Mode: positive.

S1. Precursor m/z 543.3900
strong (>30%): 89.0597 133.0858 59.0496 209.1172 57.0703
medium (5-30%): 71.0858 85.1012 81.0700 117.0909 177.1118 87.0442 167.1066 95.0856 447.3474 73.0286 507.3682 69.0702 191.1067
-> Tentative formulas, best first: C30H55O8+, score 0.51. The first would be C30H54O8 as [M+H]+. Assuming C30H55O8+: assigned ions: 507.3682 C30H51O6+, 447.3474 C28H47O4+, 209.1172 C12H17O3+, 191.1067 C12H15O2+, 167.1066 C10H15O2+, 117.0909 C6H13O2+, 95.0856 C7H11+, 87.0442 C4H7O2+, 85.1012 C6H13+, 81.0700 C6H9+, 73.0286 C3H5O2+, 71.0858 C5H11+, 69.0702 C5H9+, 59.0496 C3H7O+, 57.0703 C4H9+. Losses from the precursor: 2 H2O to 507.3682. Eluted at 4.9 min.

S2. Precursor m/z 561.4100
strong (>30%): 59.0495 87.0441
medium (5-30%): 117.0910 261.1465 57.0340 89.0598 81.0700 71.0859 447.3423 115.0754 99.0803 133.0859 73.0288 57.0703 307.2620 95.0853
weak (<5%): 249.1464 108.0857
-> Small ions: 95.0853 C7H11+, 89.0598 C4H9O2+, 87.0441 C4H7O2+, 81.0700 C6H9+, 73.0288 C3H5O2+, 71.0859 C5H11+, 59.0495 C3H7O+, 57.0703 C4H9+, 57.0340 C3H5O+. Eluted at 5.0 min.

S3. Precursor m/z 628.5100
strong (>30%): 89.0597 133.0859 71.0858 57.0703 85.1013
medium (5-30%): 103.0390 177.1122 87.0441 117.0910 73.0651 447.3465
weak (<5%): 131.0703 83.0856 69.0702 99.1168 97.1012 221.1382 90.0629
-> Small ions: 103.0390 C4H7O3+, 89.0597 C4H9O2+, 87.0441 C4H7O2+, 85.1013 C6H13+, 73.0651 C4H9O+, 71.0858 C5H11+, 57.0703 C4H9+. Often a marker: 89.0597 (polyethylene glycol unit); isomers are possible. Eluted at 4.7 min.

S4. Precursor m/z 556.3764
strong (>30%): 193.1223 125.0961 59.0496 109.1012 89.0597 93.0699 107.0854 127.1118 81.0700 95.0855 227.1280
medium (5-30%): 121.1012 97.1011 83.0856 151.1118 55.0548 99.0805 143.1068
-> Tentative formulas, best first: C30H55NO6P+, score 0.51. The first would be C30H54NO6P as [M+H]+. Assuming C30H55NO6P+: assigned ions: 193.1223 C12H17O2+, 151.1118 C10H15O+, 143.1068 C8H15O2+, 127.1118 C8H15O+, 109.1012 C8H13+, 107.0854 C8H11+, 99.0805 C6H11O+, 97.1011 C7H13+, 95.0855 C7H11+, 93.0699 C7H9+, 83.0856 C6H11+, 81.0700 C6H9+, 59.0496 C3H7O+, 55.0548 C4H7+. Eluted at 4.2 min.

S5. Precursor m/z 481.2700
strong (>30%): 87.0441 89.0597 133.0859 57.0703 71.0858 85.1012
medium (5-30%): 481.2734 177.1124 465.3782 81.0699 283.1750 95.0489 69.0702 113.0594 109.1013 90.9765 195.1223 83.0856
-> Small ions: 109.1013 C8H13+, 89.0597 C4H9O2+, 87.0441 C4H7O2+, 85.1012 C6H13+, 83.0856 C6H11+, 81.0699 C6H9+, 71.0858 C5H11+, 69.0702 C5H9+, 57.0703 C4H9+. Often a marker: 89.0597 (polyethylene glycol unit); isomers are possible. Eluted at 5.1 min.

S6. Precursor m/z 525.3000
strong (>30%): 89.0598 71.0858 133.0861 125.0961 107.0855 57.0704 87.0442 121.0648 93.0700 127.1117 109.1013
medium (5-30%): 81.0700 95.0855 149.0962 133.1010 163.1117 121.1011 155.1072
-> Small ions: 155.1072 C9H15O2+, 133.1010 C10H13+, 133.0861 C6H13O3+, 109.1013 C8H13+, 107.0855 C8H11+, 95.0855 C7H11+, 93.0700 C7H9+, 89.0598 C4H9O2+, 87.0442 C4H7O2+, 81.0700 C6H9+, 71.0858 C5H11+, 57.0704 C4H9+. Often a marker: 133.0861 (polyethylene glycol unit), 89.0598 (polyethylene glycol unit); isomers are possible. Eluted at 4.2 min.

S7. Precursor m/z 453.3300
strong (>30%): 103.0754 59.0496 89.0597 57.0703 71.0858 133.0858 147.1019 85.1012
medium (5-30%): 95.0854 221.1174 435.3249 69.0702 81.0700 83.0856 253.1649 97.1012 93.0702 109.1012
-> Tentative formulas, best first: C25H45N2O5+, score 0.15. Small ions: 147.1019 C7H15O3+, 109.1012 C8H13+, 97.1012 C7H13+, 95.0854 C7H11+, 93.0702 C7H9+, 89.0597 C4H9O2+, 85.1012 C6H13+, 83.0856 C6H11+, 81.0700 C6H9+, 71.0858 C5H11+, 69.0702 C5H9+, 59.0496 C3H7O+, 57.0703 C4H9+. Often a marker: 89.0597 (polyethylene glycol unit); isomers are possible. Eluted at 5.1 min.

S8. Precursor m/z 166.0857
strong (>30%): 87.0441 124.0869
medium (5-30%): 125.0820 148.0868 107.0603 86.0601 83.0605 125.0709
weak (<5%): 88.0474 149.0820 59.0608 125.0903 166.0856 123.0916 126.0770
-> Best ion formula, uncertain: C9H12NO2+. Eluted at 7.7 min.

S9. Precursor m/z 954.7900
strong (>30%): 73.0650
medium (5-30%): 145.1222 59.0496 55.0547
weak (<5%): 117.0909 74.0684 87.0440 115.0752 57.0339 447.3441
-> Small ions: 73.0650 C4H9O+, 59.0496 C3H7O+, 55.0547 C4H7+. Eluted at 6.7 min.

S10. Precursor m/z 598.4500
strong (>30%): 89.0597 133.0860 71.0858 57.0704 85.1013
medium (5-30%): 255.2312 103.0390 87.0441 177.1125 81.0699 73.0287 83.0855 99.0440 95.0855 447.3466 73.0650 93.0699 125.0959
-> Tentatively CCCCCCCCCCCCCC(=O)OCCOCCOCCOCCOCCOCCOCCOCCO or a related isomer (C30H60O10, [M+NH4]+). This scan alone may not settle the call. Eluted at 4.8 min.
Annotated peaks: 57.0704 = C4H9+ | 71.0858 = C5H11+ | 73.0287 = C3H5O2+ | 73.0650 = C4H9O+ | 81.0699 = C6H9+ | 83.0855 = C6H11+ | 85.1013 = C6H13+ | 87.0441 = C4H7O2+ | 89.0597 = C4H9O2+ | 93.0699 = C7H9+ | 95.0855 = C7H11+ | 99.0440 = C5H7O2+ | 103.0390 = C4H7O3+ | 133.0860 = C6H13O3+ | 177.1125 = C8H17O4+ | 255.2312 = C16H31O2+
Structure candidates for C30H60O10 [M+NH4]+, most likely first: CCCCCCCCCCCCCC(=O)OCCOCCOCCOCCOCCOCCOCCOCCO 55% | something else 45%

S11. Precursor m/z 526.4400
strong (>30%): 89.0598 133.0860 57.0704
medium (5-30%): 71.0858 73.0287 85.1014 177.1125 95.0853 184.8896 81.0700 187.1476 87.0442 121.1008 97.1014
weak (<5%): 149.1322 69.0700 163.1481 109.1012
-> Small ions: 97.1014 C7H13+, 95.0853 C7H11+, 89.0598 C4H9O2+, 87.0442 C4H7O2+, 85.1014 C6H13+, 81.0700 C6H9+, 73.0287 C3H5O2+, 71.0858 C5H11+, 57.0704 C4H9+. Often a marker: 89.0598 (polyethylene glycol unit); isomers are possible. Eluted at 5.4 min.

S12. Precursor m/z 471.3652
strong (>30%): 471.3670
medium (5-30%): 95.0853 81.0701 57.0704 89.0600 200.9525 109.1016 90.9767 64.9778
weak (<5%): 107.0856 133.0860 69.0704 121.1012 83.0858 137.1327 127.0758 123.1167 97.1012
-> Tentatively CCCCCCCCCCCCCCCOCCOCCOCCOCCOCCO or a related isomer (C25H52O6, [M+Na]+). This ion alone may not settle the call. Eluted at 5.3 min.
Annotated peaks: 57.0704 = C4H9+ | 69.0704 = C5H9+ | 81.0701 = C6H9+ | 83.0858 = C6H11+ | 95.0853 = C7H11+ | 97.1012 = C7H13+ | 107.0856 = C8H11+ | 109.1016 = C8H13+ | 123.1167 = C9H15+ | 127.0758 = C7H11O2+ | 137.1327 = C10H17+ | 471.3670 = C25H52NaO6+ precursor

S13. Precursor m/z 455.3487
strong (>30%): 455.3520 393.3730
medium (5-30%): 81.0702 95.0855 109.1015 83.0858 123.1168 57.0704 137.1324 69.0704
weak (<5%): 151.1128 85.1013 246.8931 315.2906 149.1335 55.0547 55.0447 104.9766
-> Best ion formula, uncertain: C30H47O3+. This scan alone may not settle the call. Eluted at 5.6 min.
Annotated peaks: 55.0547 = C4H7+ | 57.0704 = C4H9+ | 69.0704 = C5H9+ | 81.0702 = C6H9+ | 83.0858 = C6H11+ | 85.1013 = C6H13+ | 95.0855 = C7H11+ | 109.1015 = C8H13+ | 123.1168 = C9H15+ | 137.1324 = C10H17+ | 149.1335 = C11H17+ | 315.2906 = C19H39O3+ | 455.3520 = C30H47O3+ precursor

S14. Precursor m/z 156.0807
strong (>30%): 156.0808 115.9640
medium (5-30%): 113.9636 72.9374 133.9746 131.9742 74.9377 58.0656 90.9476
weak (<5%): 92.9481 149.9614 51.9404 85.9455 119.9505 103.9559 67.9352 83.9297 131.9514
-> Reads as inorganic or metal-containing ion. Eluted at 7.7 min.

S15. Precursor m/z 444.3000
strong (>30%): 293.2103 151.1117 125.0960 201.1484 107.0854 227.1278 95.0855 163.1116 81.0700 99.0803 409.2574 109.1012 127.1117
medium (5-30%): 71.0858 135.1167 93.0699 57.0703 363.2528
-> Small ions: 135.1167 C10H15+, 109.1012 C8H13+, 107.0854 C8H11+, 95.0855 C7H11+, 93.0699 C7H9+, 81.0700 C6H9+, 71.0858 C5H11+, 57.0703 C4H9+. Eluted at 4.2 min.

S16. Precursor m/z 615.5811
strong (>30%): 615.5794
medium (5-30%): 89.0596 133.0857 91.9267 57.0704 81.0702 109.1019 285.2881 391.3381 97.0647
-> Tentatively CCCCCCCCCCCCCCCCCC(=O)NCCNC(=O)CCCCCCCCCCCCCCCCC or a related isomer (C38H76N2O2, [M+Na]+). Likely class: Fatty Acyls. This ion alone may not settle the call. Eluted at 5.7 min.
Annotated peaks: 57.0704 = C4H9+ | 81.0702 = C6H9+ | 97.0647 = C6H9O+ | 109.1019 = C8H13+ | 615.5794 = C38H76N2NaO2+ precursor

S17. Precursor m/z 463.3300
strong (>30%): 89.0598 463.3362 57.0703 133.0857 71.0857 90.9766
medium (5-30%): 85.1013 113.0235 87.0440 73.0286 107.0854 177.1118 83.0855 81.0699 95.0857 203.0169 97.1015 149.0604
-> Small ions: 113.0235 C5H5O3+, 107.0854 C8H11+, 97.1015 C7H13+, 95.0857 C7H11+, 89.0598 C4H9O2+, 87.0440 C4H7O2+, 85.1013 C6H13+, 83.0855 C6H11+, 81.0699 C6H9+, 73.0286 C3H5O2+, 71.0857 C5H11+, 57.0703 C4H9+. Often a marker: 89.0598 (polyethylene glycol unit); isomers are possible. Eluted at 5.1 min.

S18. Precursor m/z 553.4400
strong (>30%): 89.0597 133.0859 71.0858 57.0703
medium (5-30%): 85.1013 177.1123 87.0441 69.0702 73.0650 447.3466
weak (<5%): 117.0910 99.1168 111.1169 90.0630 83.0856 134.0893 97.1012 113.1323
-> Tentative formulas, best first: C28H61N2O8+, score 0.12. Small ions: 89.0597 C4H9O2+, 87.0441 C4H7O2+, 85.1013 C6H13+, 73.0650 C4H9O+, 71.0858 C5H11+, 69.0702 C5H9+, 57.0703 C4H9+. Often a marker: 89.0597 (polyethylene glycol unit); isomers are possible. Eluted at 4.6 min.

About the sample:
Organism or sample type: Homo sapiens
MS platform: Q Exactive
Extract: ethanol-water (9:1)
Time: day 7
Material: oral cavity swab
Method: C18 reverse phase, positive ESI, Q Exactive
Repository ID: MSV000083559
